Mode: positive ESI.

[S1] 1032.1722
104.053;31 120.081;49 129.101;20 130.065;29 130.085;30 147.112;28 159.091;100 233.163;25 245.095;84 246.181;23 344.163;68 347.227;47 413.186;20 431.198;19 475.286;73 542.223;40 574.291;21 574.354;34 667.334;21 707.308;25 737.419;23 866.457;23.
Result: Low-mass fragments fit 130.065 C9H8N+. No formula scored well. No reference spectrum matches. Observed at 419 s.

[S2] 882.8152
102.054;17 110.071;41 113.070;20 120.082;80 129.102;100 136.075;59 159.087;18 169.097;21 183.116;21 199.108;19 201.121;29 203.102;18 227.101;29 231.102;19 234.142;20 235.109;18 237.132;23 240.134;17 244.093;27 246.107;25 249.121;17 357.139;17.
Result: Low-mass fragments fit 113.070 C5H9N2O+, 102.054 C4H8NO2+. No formula scored well. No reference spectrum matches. Observed at 409 s.

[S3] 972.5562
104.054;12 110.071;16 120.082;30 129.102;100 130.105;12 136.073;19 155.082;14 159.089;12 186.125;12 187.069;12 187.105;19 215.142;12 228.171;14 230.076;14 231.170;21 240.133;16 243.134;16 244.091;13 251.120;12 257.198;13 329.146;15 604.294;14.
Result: No formula scored well. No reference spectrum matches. Observed at 397 s.

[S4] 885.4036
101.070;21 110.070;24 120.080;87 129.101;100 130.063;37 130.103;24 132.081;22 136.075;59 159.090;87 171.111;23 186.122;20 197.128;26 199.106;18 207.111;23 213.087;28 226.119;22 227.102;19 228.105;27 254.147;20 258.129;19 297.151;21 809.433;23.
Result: Low-mass fragments fit 132.081 C9H10N+, 101.070 C4H9N2O+. No formula scored well. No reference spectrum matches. Observed at 427 s.

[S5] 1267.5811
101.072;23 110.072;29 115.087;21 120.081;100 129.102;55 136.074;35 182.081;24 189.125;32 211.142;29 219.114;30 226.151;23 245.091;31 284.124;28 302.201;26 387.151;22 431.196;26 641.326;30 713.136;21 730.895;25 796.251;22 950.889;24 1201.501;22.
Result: Low-mass fragments fit 115.087 C5H11N2O+. No formula scored well. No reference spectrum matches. Observed at 413 s.

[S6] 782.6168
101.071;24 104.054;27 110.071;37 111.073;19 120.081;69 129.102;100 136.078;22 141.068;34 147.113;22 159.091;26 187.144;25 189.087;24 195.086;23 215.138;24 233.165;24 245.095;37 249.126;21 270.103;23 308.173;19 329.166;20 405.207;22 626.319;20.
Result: Low-mass fragments fit 101.071 C4H9N2O+. No formula scored well. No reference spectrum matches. Observed at 418 s.

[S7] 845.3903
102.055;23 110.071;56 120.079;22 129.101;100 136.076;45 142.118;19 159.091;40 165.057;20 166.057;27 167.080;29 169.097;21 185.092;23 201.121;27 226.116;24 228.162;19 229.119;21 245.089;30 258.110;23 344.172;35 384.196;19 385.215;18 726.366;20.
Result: Low-mass fragments fit 136.076 C8H10NO+, 102.055 C4H8NO2+. No formula scored well. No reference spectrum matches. Observed at 415 s.

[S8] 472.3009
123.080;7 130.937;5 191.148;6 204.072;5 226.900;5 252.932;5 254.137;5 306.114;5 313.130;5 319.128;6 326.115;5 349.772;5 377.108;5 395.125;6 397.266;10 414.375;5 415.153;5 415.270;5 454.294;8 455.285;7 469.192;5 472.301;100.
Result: The ion is C26H43NNaO5+. This scan alone may not settle the call. Observed at 420 s.

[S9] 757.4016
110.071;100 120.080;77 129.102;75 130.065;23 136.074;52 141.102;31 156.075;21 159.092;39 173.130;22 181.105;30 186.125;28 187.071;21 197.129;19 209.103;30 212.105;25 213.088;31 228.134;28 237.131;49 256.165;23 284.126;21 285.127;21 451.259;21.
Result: Low-mass fragments fit 130.065 C9H8N+. No formula scored well. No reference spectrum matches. Observed at 412 s.

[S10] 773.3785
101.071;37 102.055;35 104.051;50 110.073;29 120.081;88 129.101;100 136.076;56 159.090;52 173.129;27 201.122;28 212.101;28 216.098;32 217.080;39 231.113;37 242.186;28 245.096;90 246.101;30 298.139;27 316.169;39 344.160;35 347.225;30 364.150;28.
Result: Low-mass fragments fit 136.076 C8H10NO+, 102.055 C4H8NO2+, 101.071 C4H9N2O+. No formula scored well. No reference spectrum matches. Observed at 418 s.

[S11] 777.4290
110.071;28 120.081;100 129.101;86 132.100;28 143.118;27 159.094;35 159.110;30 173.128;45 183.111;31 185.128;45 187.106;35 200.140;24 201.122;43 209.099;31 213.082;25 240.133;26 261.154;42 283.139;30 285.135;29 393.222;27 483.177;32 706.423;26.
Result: Low-mass fragments fit 143.118 C7H15N2O+. No formula scored well. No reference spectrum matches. Observed at 384 s.

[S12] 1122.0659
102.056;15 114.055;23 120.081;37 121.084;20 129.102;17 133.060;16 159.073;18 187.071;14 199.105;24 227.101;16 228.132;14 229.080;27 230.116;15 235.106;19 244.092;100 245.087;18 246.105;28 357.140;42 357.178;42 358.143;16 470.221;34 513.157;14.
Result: Low-mass fragments fit 114.055 C5H8NO2+, 102.056 C4H8NO2+. No formula scored well. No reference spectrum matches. Observed at 425 s.

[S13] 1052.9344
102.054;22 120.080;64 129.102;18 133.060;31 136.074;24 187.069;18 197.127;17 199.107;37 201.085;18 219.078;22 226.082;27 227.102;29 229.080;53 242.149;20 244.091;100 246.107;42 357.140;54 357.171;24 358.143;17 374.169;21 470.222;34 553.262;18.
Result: Low-mass fragments fit 102.054 C4H8NO2+. No formula scored well. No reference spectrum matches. Observed at 422 s.

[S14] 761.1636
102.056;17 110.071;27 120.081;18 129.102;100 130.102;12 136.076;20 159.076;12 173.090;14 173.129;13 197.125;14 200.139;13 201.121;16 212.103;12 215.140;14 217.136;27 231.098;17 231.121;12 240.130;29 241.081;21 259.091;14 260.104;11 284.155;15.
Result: Low-mass fragments fit 136.076 C8H10NO+. No formula scored well. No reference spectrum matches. Observed at 398 s.

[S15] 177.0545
121.029;42(C7H5O2+ (C3H4O lost)) 122.032;4 149.023;100(C8H5O3+ (C2H4 lost)) 150.027;13 151.028;3.
Result: [M+H-H2O]+ of C10H10O4; a weak lead is Monoethyl phthalate, CCOC(=O)c1ccccc1C(=O)O or something close to it. Likely class: Benzene and substituted derivatives. Observed at 403 s.
Possible structures for C10H10O4 [M+H-H2O]+ (probability): Monoethyl phthalate, CCOC(=O)c1ccccc1C(=O)O (0.34); something else (0.66)

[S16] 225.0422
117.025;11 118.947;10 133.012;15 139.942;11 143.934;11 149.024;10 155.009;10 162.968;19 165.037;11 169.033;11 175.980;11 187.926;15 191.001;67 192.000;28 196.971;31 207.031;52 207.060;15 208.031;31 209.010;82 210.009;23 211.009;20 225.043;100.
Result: Losses from the precursor: H2O to 207.031. No formula scored well. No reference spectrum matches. Observed at 387 s.

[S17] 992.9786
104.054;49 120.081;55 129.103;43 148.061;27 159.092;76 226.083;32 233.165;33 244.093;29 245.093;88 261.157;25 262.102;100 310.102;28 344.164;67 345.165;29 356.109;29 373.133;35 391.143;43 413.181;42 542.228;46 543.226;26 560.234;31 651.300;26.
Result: No formula scored well. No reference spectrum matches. Observed at 414 s.

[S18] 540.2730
98.990;4 103.051;3 110.074;4 162.021;6(C5H8NO3S+) 179.048;17 180.052;4 212.935;3 217.158;5(C15H21O+) 233.057;9 233.189;100(C16H25O+) 234.057;3 234.193;26 235.191;5 249.114;3 267.172;3 295.240;4(C22H31+) 308.088;35 309.097;4 428.202;4 464.739;3 472.809;4 484.240;3.
Result: Tentative composition C26H42N3O7S+. Observed at 383 s.

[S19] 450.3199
119.086;18(C9H11+) 121.101;23(C9H13+) 147.117;18(C11H15+) 149.135;21 158.081;47(C7H12NO3+) 161.131;32(C12H17+) 163.114;16 175.148;23(C13H19+) 177.126;25(C12H17O+) 189.162;19(C14H21+) 201.163;43(C15H21+) 202.165;14 213.162;22(C16H21+) 215.178;21(C16H23+) 243.209;16(C18H27+) 250.140;16 252.158;14(C14H22NO3+) 321.255;45(C24H33+) 339.268;51(C24H35O+) 340.271;24 414.299;100(C26H40NO3+ (2 H2O lost)) 415.303;39.
Result: Tentatively Glycoursodeoxycholic acid, CC(CCC(=O)NCC(=O)O)C1CCC2C3C(O)CC4CC(O)CCC4(C)C3CCC12C (C26H43NO5, [M+H]+). Likely class: Steroids and steroid derivatives. Observed at 421 s.
Possible structures for C26H43NO5 [M+H]+ (probability): Glycoursodeoxycholic acid, CC(CCC(=O)NCC(=O)O)C1CCC2C3C(O)CC4CC(O)CCC4(C)C3CCC12C (0.67); glycodeoxycholic acid, CC(CCC(=O)NCC(=O)O)C1CCC2C3CCC4CC(O)CCC4(C)C3CC(O)C12C (0.03); something else (0.30)

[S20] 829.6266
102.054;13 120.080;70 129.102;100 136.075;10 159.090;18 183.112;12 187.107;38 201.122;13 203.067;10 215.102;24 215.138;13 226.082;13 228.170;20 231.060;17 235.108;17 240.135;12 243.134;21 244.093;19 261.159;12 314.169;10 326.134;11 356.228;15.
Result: Low-mass fragments fit 102.054 C4H8NO2+. No formula scored well. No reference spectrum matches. Observed at 394 s.

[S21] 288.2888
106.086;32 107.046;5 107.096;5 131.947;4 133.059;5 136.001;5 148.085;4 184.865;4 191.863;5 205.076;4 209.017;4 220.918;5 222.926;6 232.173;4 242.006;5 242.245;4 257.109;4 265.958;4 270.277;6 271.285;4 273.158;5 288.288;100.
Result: The ion is C17H38NO2+. Observed at 435 s.

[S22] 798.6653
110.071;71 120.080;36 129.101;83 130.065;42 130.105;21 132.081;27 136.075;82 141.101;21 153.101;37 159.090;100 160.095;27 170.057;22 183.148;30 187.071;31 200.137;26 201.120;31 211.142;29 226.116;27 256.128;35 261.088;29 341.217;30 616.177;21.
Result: Low-mass fragments fit 132.081 C9H10N+, 130.065 C9H8N+. No formula scored well. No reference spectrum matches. Observed at 437 s.

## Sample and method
Species: Homo sapiens
MS platform: maXis
Material: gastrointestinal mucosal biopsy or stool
Method: aqueous extract, maXis
Project: Human dataset
MassIVE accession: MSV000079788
